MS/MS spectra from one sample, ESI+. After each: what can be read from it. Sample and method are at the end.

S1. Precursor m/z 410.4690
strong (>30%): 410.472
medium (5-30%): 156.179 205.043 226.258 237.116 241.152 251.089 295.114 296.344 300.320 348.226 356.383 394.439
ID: Best ion formula, uncertain: C28H60N+. A better scan would help confirm this. Retention time: 677 s.

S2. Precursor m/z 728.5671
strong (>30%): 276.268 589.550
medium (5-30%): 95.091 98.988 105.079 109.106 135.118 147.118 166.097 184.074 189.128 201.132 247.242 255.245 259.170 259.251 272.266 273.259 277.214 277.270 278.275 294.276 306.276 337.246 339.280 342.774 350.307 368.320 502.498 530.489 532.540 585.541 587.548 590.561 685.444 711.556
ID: Best ion formula, uncertain: C41H78NO9+. Retention time: 529 s.

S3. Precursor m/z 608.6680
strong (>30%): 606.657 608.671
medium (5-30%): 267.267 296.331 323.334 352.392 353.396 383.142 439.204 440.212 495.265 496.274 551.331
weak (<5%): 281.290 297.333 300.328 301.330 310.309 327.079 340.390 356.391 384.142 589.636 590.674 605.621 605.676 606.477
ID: Best ion formula, uncertain: C41H86NO+. Retention time: 573 s.

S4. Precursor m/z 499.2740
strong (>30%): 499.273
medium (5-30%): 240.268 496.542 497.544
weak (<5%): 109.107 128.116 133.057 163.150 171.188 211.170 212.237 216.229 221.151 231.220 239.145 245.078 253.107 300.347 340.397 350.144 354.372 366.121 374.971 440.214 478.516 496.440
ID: Small ions: 171.188 C10H23N2+, 163.150 C12H19+. Retention time: 531 s.

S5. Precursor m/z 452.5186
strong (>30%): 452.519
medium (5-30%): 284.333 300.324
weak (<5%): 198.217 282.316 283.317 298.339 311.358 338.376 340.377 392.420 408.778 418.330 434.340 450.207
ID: Composition C31H66N+; not identified further. Retention time: 658 s.

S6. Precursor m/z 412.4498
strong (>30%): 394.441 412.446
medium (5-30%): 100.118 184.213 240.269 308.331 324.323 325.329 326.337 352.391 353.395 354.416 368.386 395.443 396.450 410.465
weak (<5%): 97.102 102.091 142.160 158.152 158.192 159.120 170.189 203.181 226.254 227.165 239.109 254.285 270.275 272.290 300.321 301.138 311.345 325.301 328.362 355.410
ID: Best ion formula, uncertain: C27H58NO+. Retention time: 574 s.
Annotated peaks: 394.441 C27H56N+ (loss of H2O); 240.269 C16H34N+; 142.160 C9H20N+

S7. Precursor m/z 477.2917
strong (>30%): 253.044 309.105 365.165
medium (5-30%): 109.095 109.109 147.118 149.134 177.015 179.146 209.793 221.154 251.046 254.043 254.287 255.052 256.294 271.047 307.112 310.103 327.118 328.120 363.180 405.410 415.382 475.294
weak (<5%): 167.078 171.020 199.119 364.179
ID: Small ions: 149.134 C11H17+, 147.118 C11H15+. Retention time: 533 s.

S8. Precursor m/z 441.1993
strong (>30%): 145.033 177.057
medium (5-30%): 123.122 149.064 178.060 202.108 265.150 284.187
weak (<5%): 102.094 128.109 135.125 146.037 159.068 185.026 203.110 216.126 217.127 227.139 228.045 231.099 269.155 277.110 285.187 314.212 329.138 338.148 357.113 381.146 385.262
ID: [M+H]+ of C24H28N2O6, probably Diferuloyl putrescine, COc1cc(C=CC(=O)NCCCCNC(=O)C=Cc2ccc(O)c(OC)c2)ccc1O. Class: Cinnamic acids and derivatives. Retention time: 224 s.
Ranked candidates for C24H28N2O6 [M+H]+: Diferuloyl putrescine, COc1cc(C=CC(=O)NCCCCNC(=O)C=Cc2ccc(O)c(OC)c2)ccc1O (79%); other (21%)
Annotated peaks: 357.113 C18H17N2O6+ (loss of C6H12); 285.187 C19H25O2+; 265.150 C18H19NO+•; 216.126 C10H18NO4+; 202.108 C9H16NO4+; 177.057 C10H9O3+ feruloyl acylium; 128.109 C7H14NO+

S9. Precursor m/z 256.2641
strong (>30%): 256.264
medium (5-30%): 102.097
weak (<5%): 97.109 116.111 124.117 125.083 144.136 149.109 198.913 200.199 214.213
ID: Best ion formula, uncertain: C16H34NO+. A better scan would help confirm this. Retention time: 430 s.

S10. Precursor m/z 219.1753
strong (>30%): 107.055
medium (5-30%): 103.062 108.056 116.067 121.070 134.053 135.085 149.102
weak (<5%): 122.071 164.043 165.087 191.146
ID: Best ion formula, uncertain: C15H23O+. Possibly formed in the source. Some main peaks are unassigned, so the spectrum may be mixed. Retention time: 361 s.

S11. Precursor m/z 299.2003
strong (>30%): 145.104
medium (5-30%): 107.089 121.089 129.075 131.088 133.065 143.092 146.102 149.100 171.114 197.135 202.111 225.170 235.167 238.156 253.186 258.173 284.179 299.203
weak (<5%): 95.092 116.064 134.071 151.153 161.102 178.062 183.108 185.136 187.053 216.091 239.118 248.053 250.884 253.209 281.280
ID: Best ion formula, uncertain: C20H27O2+. Some main peaks are unassigned, so the spectrum may be mixed. Retention time: 307 s.

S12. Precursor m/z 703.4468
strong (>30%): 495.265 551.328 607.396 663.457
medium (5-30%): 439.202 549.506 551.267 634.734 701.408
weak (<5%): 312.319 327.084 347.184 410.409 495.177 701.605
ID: Best ion formula, uncertain: C42H65NaO5P+. Retention time: 614 s.
Annotated peaks: 549.506 C39H65O+

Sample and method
Mass spectrometer: impact
Run type: blank
Title: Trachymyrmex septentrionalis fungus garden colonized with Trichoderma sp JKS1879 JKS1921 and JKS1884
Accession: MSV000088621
